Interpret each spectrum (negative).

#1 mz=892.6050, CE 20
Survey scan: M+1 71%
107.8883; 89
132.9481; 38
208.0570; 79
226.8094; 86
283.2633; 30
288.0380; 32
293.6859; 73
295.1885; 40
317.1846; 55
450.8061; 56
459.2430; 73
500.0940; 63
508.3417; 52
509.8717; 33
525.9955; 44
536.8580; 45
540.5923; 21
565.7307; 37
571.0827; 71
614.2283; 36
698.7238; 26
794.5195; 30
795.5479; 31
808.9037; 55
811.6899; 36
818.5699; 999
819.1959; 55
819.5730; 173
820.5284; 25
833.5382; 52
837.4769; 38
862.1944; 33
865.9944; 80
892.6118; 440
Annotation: Tentatively the lipid PC 40:6 (C48H84NO8P, [M+CH3COO]-). (p = 0.57). Retention 9.4 min.

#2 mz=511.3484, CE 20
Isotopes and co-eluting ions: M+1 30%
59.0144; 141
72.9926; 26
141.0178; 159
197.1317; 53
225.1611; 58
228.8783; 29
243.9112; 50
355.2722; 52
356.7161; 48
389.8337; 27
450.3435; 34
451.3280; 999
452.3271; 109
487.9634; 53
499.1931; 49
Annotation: Precursor loses C2H4O2 to 451.3280. Peaks explained: 451.3280 C24H43N4O4-, 225.1611 C12H21N2O2-, 59.0144 C2H3O2-. Tentatively O=C1CCCCC(=O)NCCCCCCNC(=O)CCCCC(=O)NCCCCCCN1 (C24H44N4O4, [M+CH3COO]-). (p = 0.61). Retention 9.5 min.
Structure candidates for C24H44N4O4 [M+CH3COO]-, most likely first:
  O=C1CCCCC(=O)NCCCCCCNC(=O)CCCCC(=O)NCCCCCCN1, p=0.61
  something else, p=0.39

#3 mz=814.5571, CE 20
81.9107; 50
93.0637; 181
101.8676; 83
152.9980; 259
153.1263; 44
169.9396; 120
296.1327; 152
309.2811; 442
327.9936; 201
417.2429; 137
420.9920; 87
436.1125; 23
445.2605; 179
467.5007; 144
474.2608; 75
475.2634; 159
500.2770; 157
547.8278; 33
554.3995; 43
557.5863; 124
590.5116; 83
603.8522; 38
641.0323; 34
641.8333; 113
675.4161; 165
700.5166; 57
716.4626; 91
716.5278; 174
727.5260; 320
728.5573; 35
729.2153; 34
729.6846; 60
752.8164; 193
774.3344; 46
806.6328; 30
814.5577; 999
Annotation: Peaks explained: 727.5260 C41H76O8P-, 675.4161 C35H64O10P-, 475.2634 C20H44O10P-, 309.2811 C20H37O2-. Tentatively the lipid PS 38:2 (C44H82NO10P, [M-H]-). (p = 0.57). Retention 9.6 min.

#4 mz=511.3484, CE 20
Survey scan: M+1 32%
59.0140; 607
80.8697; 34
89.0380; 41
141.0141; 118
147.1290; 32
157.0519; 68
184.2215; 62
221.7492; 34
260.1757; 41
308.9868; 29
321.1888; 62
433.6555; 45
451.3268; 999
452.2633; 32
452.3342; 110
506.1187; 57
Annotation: Precursor loses C2H4O2 to 451.3268. Main product ions: 451.3268 C24H43N4O4-, 260.1757 C15H22N3O-, 89.0380 C7H5-, 59.0140 C2H3O2-. Best ion formula, uncertain: C26H47N4O6-. (p = 0.85). Retention 9.4 min.

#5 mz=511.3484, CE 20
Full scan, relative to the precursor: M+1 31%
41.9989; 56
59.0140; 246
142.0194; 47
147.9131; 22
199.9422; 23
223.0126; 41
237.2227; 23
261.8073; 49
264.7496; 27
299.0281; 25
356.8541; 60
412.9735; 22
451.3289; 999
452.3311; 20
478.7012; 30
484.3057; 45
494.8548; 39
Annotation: Precursor loses C2H4O2 to 451.3289. Ranked ion formulas (unconfirmed): C24H52N2O7P- 0.08. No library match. Retention 9.3 min.

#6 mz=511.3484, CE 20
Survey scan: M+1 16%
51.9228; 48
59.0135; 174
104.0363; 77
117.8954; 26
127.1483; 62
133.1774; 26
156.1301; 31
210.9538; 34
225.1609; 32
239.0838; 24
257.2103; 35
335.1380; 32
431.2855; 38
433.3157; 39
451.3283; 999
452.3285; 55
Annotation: Precursor loses C2H4O2 to 451.3283. Main product ions: 451.3283 C24H43N4O4-, 127.1483 C9H19-, 104.0363 C3H6NO3-, 59.0135 C2H3O2-. Tentatively O=C1CCCCC(=O)NCCCCCCNC(=O)CCCCC(=O)NCCCCCCN1 (C24H44N4O4, [M+CH3COO]-). (p = 0.63). Retention 9.4 min.
Structure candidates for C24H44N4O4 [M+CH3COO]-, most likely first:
  O=C1CCCCC(=O)NCCCCCCNC(=O)CCCCC(=O)NCCCCCCN1, p=0.63
  something else, p=0.37

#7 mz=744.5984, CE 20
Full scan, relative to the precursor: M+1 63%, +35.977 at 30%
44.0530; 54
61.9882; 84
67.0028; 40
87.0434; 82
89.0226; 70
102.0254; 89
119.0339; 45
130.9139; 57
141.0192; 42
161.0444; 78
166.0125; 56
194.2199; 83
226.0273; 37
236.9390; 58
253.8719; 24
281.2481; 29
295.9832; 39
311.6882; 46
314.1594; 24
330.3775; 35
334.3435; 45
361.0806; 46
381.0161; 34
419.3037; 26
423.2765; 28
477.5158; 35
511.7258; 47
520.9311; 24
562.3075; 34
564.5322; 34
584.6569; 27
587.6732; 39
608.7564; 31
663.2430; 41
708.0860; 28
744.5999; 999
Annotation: Precursor loses C6H12O6 to 564.5322. Best ion formula, uncertain: C42H82NO9-. This scan alone may not settle the call. Retention 9.6 min.

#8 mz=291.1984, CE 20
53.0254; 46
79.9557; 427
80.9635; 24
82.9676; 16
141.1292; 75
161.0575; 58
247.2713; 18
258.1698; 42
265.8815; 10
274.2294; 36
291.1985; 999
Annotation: Ranked ion formulas (unconfirmed): C15H31O3S- 0.13. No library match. Retention 9.7 min.

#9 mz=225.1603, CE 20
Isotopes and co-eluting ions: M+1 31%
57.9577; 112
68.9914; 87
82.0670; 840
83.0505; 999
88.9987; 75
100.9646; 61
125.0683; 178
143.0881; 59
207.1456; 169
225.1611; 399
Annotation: Best ion formula, uncertain: C12H21N2O2-. The call may need more than this one scan. (p = 0.60). Retention 9.7 min.
Structure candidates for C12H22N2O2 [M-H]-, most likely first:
  1,8-diazacyclotetradecane-2,7-dione, O=C1CCCCC(=O)NCCCCCCN1, p=0.15
  N'-hex-5-enylhexanediamide, C=CCCCCNC(=O)CCCCC(N)=O, p=0.03
  something else, p=0.82

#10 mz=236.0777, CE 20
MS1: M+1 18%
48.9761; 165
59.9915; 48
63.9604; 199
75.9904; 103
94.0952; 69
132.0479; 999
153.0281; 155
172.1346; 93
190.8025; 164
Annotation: Ranked ion formulas (unconfirmed): C9H18NO2S2- 0.13. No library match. Retention 9.2 min.

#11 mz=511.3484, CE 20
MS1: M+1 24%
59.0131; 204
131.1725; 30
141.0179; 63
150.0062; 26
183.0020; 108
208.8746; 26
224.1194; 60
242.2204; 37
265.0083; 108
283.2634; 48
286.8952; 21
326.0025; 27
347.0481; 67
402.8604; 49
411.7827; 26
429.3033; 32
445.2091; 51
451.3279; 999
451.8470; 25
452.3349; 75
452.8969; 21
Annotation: Precursor loses C2H4O2 to 451.3279. Best ion formula, uncertain: C26H47N4O6-. This scan alone may not settle the call. (p = 0.83). Retention 9.6 min.

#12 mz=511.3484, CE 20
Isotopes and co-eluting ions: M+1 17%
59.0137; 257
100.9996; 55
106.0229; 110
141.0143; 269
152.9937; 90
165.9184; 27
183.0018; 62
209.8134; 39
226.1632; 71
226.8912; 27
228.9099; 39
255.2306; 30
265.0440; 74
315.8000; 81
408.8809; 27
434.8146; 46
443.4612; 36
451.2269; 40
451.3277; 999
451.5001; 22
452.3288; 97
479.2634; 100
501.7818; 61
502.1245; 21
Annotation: Precursor loses C2H4O2 to 451.3277. Best ion formula, uncertain: C26H47N4O6-. This scan alone may not settle the call. (p = 0.83). Retention 9.6 min.

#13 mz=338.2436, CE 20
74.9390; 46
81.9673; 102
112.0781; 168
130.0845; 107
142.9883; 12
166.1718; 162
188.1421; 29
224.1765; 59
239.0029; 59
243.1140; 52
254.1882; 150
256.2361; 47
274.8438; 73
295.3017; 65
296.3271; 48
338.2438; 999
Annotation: Ranked ion formulas (unconfirmed): C18H32N3O3- 0.08. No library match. Retention 9.3 min.

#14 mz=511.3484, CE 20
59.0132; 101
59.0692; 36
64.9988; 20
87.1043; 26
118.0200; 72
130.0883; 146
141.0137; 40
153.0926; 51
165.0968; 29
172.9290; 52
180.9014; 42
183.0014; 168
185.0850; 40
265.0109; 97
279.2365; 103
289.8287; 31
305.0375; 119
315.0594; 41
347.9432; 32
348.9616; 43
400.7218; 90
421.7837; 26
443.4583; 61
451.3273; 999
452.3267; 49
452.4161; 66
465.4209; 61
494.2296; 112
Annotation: Precursor loses C2H4O2 to 451.3273. Tentatively O=C1CCCCC(=O)NCCCCCCNC(=O)CCCCC(=O)NCCCCCCN1 (C24H44N4O4, [M+CH3COO]-). This scan alone may not settle the call. (p = 0.60). Retention 9.2 min.
Structure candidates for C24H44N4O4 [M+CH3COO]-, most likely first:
  O=C1CCCCC(=O)NCCCCCCNC(=O)CCCCC(=O)NCCCCCCN1, p=0.60
  something else, p=0.40

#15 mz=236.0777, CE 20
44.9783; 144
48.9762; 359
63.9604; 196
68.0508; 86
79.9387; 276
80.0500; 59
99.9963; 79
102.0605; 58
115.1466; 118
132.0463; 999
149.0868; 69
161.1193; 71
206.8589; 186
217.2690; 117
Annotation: Ranked ion formulas (unconfirmed): C12H14NO2S- 0.14. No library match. Retention 9.5 min.

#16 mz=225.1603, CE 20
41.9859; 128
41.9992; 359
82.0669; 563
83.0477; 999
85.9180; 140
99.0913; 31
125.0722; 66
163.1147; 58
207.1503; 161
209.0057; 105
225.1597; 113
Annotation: Precursor loses H2O to 207.1503. Formula: undetermined. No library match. Retention 9.3 min.

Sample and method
Source given for the study: Mesocricetus auratus
Mass spectrometer: Agilent 6545 QTOF
Preparation in this study: Right brain hemisphere snap-frozen, lipids extracted at CEMBIO; reversed-phase UHPLC (Poroshell 120 EC-C18) with Agilent 6545 QTOF-MS, positive and negative ESI, iterative MS/MS.
Run details: material: Brain; chromatography: Reversed phase; Agilent InfinityLab Poroshell 120 EC-C18 (100 x 3mm,2.7um)
Project: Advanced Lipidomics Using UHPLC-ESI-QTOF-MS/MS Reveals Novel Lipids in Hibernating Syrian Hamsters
